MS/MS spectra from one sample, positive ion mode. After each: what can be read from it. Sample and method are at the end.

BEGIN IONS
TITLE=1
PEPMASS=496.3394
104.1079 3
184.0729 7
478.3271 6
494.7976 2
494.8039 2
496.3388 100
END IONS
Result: Composition C24H51NO7P+; not identified further. RT 2.9 min.

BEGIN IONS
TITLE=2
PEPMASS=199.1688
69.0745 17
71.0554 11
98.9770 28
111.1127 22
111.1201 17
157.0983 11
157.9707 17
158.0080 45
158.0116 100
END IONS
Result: Tentative composition C12H23O2+. The call may need more than this one scan. Some main peaks are unassigned, so the spectrum may be mixed. RT 2.2 min.

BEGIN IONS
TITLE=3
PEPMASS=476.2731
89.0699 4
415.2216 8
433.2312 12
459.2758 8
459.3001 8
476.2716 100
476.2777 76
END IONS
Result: Probably LPE 16:0, C21H44NO7P, as [M+Na]+. RT 3.0 min.
Fragment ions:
476.2777 precursor
476.2716 precursor
433.2312 C19H39NaO7P+
415.2216 C19H37NaO6P+

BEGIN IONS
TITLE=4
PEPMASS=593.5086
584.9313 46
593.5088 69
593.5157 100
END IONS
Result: Reads as inorganic or metal-containing ion. A better scan would help confirm this. RT 5.6 min.

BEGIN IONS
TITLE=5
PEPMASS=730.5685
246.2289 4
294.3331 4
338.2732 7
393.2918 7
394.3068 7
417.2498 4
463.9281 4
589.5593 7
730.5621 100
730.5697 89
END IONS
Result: Tentative composition C41H81NO7P+. RT 12.9 min.
Fragment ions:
730.5697 precursor
589.5593 C39H73O3+

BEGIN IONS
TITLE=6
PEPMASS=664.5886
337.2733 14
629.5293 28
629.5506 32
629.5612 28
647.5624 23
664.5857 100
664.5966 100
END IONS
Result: Tentative composition C41H78NO5+. RT 14.0 min.
Fragment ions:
664.5857 precursor
647.5624 C41H75O5+
629.5506 C41H73O4+
337.2733 C21H37O3+

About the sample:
Organism or sample type: Homo sapiens
Preparation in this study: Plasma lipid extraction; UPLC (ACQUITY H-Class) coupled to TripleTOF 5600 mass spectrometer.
Material: plasma
Dataset: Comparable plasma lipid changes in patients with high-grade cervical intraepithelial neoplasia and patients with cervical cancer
